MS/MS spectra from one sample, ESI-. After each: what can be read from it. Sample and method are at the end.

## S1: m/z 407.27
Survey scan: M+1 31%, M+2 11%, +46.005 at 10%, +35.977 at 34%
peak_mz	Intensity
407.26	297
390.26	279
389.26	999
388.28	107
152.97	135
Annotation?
Ion formula probably C20H39O8-. A better scan would help confirm this. RT = 8.7 min

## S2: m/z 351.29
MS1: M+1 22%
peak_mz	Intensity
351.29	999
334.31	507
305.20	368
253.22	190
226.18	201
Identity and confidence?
Ion formula probably C22H39O3-. A better scan would help confirm this. RT = 8.7 min

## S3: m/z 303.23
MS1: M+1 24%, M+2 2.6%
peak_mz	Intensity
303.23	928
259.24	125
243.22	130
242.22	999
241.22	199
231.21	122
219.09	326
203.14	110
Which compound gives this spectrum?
Ion formula probably C20H31O2-. A better scan would help confirm this. RT = 8.5 min

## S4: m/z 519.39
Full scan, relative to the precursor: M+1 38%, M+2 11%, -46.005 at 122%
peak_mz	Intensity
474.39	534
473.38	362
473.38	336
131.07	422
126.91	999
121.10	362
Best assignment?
Ion formula probably C28H55O8-. A better scan would help confirm this. RT = 8.7 min

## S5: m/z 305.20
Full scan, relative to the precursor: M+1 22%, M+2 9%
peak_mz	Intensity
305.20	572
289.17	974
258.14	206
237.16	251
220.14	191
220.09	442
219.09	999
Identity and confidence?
Ion formula probably C15H29O6-. A better scan would help confirm this. RT = 8.6 min

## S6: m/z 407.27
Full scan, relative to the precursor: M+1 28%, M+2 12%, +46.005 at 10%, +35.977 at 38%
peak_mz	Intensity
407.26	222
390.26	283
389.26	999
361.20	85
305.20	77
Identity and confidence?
Ion formula probably C20H39O8-. A better scan would help confirm this. RT = 8.7 min

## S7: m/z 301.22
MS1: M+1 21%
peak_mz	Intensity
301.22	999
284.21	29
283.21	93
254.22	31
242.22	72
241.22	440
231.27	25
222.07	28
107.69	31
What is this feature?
The ion is C20H29O2-. A better scan would help confirm this. RT = 8.5 min

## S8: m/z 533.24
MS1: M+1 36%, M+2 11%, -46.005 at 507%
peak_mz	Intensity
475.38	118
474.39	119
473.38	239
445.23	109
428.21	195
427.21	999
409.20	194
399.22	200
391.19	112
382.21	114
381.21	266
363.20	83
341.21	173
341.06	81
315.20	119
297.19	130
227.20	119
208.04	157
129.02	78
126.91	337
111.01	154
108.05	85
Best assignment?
The ion is C28H37O10-. Another ion of the same compound would help confirm this. RT = 8.4 min

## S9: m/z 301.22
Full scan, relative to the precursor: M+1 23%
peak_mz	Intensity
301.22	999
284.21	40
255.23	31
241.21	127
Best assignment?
The ion is C20H29O2-. A better scan would help confirm this. RT = 8.6 min

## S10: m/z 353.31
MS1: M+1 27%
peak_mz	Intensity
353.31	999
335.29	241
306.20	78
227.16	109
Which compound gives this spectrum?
The ion is C22H41O3-. A better scan would help confirm this. RT = 8.5 min

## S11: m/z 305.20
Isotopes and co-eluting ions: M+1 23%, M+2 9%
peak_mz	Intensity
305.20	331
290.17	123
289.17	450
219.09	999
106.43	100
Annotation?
Ion formula probably C15H29O6-. A better scan would help confirm this. RT = 8.7 min

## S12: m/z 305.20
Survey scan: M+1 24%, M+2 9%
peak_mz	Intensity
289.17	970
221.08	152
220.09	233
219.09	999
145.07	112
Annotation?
Ion formula probably C15H29O6-. A better scan would help confirm this. RT = 8.7 min

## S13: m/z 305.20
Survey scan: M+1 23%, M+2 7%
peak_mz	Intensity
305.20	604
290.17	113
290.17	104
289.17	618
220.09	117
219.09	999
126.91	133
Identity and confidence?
Ion formula probably C15H29O6-. A better scan would help confirm this. RT = 8.7 min

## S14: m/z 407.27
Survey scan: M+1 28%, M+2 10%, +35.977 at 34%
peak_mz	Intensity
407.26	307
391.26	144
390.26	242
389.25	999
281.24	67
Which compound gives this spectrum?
Ion formula probably C24H39O3S-. A better scan would help confirm this. RT = 8.6 min

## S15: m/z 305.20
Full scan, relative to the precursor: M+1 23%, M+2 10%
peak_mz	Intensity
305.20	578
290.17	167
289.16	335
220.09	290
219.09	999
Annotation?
Ion formula probably C15H29O6-. A better scan would help confirm this. RT = 8.7 min

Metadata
Organism: Asparagopsis taxiformis
MS platform: Bruker timsTOF
Preparation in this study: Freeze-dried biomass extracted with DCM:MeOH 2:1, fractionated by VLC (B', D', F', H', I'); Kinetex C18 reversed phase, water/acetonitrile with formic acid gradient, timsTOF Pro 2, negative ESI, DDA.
Study design: Seasonal survey of the red alga Asparagopsis taxiformis at Mediterranean sites, linking metabolite profiles to season and seawater temperature. Extracts of gametophytes were separated into crude and vacuum liquid chromatography fractions and profiled by LC-MS/MS.
Time: Spring
Sampling year: 2022
Material: gametophyte thalli
Data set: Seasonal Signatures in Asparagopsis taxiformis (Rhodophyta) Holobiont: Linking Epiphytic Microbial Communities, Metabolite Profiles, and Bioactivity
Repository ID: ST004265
